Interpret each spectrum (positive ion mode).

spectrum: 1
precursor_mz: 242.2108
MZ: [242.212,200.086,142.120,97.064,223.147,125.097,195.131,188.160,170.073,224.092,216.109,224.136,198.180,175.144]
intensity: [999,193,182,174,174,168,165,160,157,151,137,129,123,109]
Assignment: Best ion formula, uncertain: C14H28NO2+. A better scan would help confirm this. Observed at 5.8 min.

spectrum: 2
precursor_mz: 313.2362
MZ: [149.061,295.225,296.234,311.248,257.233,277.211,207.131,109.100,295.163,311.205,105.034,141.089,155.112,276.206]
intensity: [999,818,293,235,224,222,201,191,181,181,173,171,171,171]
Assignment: Best ion formula, uncertain: C18H33O4+. A better scan would help confirm this. Observed at 7.6 min.

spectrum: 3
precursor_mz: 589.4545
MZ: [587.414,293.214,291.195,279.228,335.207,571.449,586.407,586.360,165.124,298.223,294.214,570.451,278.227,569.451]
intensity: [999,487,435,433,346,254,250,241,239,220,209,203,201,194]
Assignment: Mass differences fit H2O to 571.449, HF to 569.451. Formula: undetermined. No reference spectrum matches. Observed at 8.0 min.

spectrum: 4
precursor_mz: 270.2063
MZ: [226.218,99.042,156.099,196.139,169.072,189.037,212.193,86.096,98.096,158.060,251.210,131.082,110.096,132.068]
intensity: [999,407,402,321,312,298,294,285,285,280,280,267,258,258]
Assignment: Mass differences fit CO2 to 226.218. Low-mass fragments fit 98.096 C6H12N+, 86.096 C5H12N+. Possible markers: 86.096 (leucine or isoleucine immonium). Formula: undetermined. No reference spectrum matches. Observed at 3.9 min.

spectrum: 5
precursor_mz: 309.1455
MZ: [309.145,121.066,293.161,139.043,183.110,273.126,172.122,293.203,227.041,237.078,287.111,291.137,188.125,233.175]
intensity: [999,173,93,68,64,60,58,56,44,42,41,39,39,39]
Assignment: Mass differences fit H2O to 291.137, 2 H2O to 273.126. Formula: undetermined. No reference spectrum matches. Observed at 3.0 min.

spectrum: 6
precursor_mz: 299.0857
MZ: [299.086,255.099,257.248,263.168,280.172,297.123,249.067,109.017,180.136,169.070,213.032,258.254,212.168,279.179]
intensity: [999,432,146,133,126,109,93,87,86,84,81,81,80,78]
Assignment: Mass differences fit CO2 to 255.099. Formula: undetermined. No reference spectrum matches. Observed at 2.7 min.

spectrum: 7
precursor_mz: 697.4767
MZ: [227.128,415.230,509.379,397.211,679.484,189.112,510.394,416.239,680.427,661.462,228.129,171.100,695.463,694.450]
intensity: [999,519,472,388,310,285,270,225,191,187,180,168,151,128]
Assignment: Mass differences fit 2 H2O to 661.462. Formula: undetermined. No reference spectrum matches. Observed at 8.2 min.

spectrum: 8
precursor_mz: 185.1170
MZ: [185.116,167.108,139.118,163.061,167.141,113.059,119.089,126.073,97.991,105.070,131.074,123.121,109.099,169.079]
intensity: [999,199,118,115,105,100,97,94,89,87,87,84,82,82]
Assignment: Composition C10H17O3+; not identified further. Observed at 2.9 min.

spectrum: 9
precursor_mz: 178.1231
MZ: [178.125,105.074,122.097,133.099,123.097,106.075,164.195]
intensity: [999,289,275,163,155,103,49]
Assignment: Composition C11H16NO+; not identified further. A better scan would help confirm this. Observed at 3.4 min.

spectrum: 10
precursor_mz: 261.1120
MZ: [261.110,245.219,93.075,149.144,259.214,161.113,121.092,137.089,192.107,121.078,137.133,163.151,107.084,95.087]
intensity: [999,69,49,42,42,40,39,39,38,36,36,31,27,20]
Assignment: Best ion formula, uncertain: C13H18NaO4+. This ion alone may not settle the call. Observed at 5.8 min.

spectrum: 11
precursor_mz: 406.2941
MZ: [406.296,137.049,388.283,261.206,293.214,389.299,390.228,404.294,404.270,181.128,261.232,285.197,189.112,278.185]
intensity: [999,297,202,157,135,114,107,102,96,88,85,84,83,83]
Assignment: Best ion formula, uncertain: C24H40NO4+. Observed at 4.3 min.

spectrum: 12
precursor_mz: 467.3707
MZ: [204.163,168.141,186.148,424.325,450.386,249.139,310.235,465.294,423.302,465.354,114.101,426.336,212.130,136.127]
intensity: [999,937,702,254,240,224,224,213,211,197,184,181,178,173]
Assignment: Low-mass fragments fit 114.101 C5H12N3+. Formula: undetermined. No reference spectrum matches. Observed at 8.1 min.

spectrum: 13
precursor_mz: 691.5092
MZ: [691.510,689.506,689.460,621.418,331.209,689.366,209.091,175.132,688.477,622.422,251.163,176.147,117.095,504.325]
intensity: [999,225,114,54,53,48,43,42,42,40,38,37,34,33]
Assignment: Formula: undetermined. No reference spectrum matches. Observed at 8.2 min.

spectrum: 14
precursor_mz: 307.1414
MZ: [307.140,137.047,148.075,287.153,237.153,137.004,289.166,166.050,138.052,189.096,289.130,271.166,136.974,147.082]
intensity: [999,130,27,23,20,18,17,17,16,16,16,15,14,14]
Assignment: Mass differences fit H2O to 289.130, HCl to 271.166. Formula: undetermined. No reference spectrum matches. Observed at 3.1 min.

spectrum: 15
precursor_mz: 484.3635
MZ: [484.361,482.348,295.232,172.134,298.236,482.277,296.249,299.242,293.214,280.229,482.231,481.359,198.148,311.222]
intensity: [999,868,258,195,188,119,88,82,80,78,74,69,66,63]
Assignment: Formula: undetermined. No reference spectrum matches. Observed at 4.3 min.

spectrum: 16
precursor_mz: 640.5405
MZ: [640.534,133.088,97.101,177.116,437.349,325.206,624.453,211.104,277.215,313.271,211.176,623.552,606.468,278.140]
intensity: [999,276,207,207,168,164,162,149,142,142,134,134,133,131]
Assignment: Best ion formula, uncertain: C34H74NO9+. A better scan would help confirm this. Observed at 8.5 min.

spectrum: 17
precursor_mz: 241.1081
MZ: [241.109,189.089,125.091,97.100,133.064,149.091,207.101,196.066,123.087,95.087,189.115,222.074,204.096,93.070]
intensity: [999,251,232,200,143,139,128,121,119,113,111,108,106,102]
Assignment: Best ion formula, uncertain: C12H17O5+. A better scan would help confirm this. Observed at 3.0 min.

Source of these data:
Source: Homo sapiens
Mass spectrometer: maXis
Sample metadata: extract: 80% methanol; clinical group: deceased; method: reverse phase C18, positive ESI, maXis II; material: skin swab; treatment: decomposition of donor body outdoors
Title: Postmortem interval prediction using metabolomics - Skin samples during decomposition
